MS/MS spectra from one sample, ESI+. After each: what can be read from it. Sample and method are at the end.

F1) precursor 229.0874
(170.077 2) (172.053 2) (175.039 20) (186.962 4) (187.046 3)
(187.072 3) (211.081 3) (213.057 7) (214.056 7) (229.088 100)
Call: Ion formula probably C14H13O3+. Observed at 9.4 min.

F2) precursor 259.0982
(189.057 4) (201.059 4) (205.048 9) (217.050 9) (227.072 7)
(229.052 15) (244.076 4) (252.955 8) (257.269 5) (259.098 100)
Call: Ion formula probably C15H15O4+. Observed at 9.2 min.

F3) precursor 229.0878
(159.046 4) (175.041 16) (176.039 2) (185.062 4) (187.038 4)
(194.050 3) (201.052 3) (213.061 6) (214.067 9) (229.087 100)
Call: The ion is C14H13O3+. This scan alone may not settle the call. Observed at 9.2 min.

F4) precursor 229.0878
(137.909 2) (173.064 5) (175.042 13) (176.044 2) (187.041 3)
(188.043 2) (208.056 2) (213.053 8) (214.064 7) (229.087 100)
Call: Ion formula probably C14H13O3+. This scan alone may not settle the call. Observed at 9.1 min.

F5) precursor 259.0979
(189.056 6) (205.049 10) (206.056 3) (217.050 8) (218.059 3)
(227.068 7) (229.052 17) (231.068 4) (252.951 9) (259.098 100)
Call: Ion formula probably C15H15O4+. Observed at 9.2 min.

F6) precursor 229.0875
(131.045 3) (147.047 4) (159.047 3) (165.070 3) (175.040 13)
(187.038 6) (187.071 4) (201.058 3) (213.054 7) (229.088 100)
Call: Ion formula probably C14H13O3+. Confidence 0.85. Observed at 9.3 min.
Possible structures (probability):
0.18 Marmesin, CC(C)(O)C1Cc2cc3ccc(=O)oc3cc2O1 as [M+H-H2O]+
0.11 angenomalin, C=C(C)C1Cc2c(ccc3ccc(=O)oc23)O1 as [M+H]+
0.06 2-prop-1-en-2-yl-2,3-dihydrofuro[2,3-g]chromen-6-one, C=C(C)C1Cc2cc3oc(=O)ccc3cc2O1 as [M+H]+
0.65 other
Peak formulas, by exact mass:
165.070: C13H9+ loss of CH2O2 + H2O
175.040: C10H7O3+ loss of C4H6
187.038: C11H7O3+ loss of C3H6
213.054: C13H9O3+ loss of CH4
229.088: C14H13O3+ (precursor)

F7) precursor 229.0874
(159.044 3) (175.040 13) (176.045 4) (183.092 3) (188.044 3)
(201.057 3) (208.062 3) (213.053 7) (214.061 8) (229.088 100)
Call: Ion formula probably C14H13O3+. Observed at 9.2 min.

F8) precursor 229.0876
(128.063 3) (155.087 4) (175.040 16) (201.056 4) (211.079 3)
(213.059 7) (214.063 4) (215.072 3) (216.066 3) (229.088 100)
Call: Ion formula probably C14H13O3+. Confidence 0.85. Observed at 9.3 min.
Possible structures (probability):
0.24 Marmesin, CC(C)(O)C1Cc2cc3ccc(=O)oc3cc2O1 as [M+H-H2O]+
0.07 2-prop-1-en-2-yl-2,3-dihydrofuro[2,3-g]chromen-6-one, C=C(C)C1Cc2cc3oc(=O)ccc3cc2O1 as [M+H]+
0.04 angenomalin, C=C(C)C1Cc2c(ccc3ccc(=O)oc23)O1 as [M+H]+
0.65 other
Peak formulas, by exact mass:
155.087: C12H11+ loss of C2H2O3
175.040: C10H7O3+ loss of C4H6
201.056: C12H9O3+ loss of C2H4
215.072: C13H11O3+ loss of CH2
229.088: C14H13O3+ (precursor)

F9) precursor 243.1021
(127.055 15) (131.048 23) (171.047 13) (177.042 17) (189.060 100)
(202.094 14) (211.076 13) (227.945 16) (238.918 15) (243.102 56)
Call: Ion formula probably C15H15O3+. Some main peaks are unassigned, so the spectrum may be mixed. Observed at 9.2 min.

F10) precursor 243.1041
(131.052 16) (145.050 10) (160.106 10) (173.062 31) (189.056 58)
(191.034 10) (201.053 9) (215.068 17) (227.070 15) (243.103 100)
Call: Unassigned. Observed at 9.2 min.

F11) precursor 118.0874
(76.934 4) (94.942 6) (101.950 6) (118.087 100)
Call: The ion is C5H12NO2+. This scan alone may not settle the call. Observed at 9.2 min.

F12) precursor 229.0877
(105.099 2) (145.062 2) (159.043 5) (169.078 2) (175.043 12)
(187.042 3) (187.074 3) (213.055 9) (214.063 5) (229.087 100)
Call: The ion is C14H13O3+. This scan alone may not settle the call. Observed at 9.2 min.

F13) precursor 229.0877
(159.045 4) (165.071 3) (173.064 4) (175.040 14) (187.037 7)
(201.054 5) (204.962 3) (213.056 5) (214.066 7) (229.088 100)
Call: Ion formula probably C14H13O3+. Class: Coumarins and derivatives. Confidence 0.85. Observed at 9.3 min.
Possible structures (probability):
0.09 Marmesin, CC(C)(O)C1Cc2cc3ccc(=O)oc3cc2O1 as [M+H-H2O]+
0.07 2-prop-1-en-2-yl-2,3-dihydrofuro[2,3-g]chromen-6-one, C=C(C)C1Cc2cc3oc(=O)ccc3cc2O1 as [M+H]+
0.84 other
Peak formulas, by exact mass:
159.045: C10H7O2+ loss of C4H6O
165.071: C13H9+ loss of CH2O2 + H2O
175.040: C10H7O3+ loss of C4H6
187.037: C11H7O3+ loss of C3H6
201.054: C12H9O3+ loss of C2H4
213.056: C13H9O3+ loss of CH4
229.088: C14H13O3+ (precursor)

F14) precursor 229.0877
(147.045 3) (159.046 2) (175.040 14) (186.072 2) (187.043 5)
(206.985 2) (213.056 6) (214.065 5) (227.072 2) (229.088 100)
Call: Ion C14H13O3+, likely [M+H]+ of C14H12O3; structure open. Observed at 9.2 min.

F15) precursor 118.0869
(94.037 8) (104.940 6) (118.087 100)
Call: Ion formula probably C5H12NO2+. This scan alone may not settle the call. Observed at 9.3 min.

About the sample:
Mass spectrometer: maXis 4G
Study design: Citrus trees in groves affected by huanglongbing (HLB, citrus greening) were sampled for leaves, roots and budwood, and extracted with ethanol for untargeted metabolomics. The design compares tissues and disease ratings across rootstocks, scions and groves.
Run details: run type: blank
Project: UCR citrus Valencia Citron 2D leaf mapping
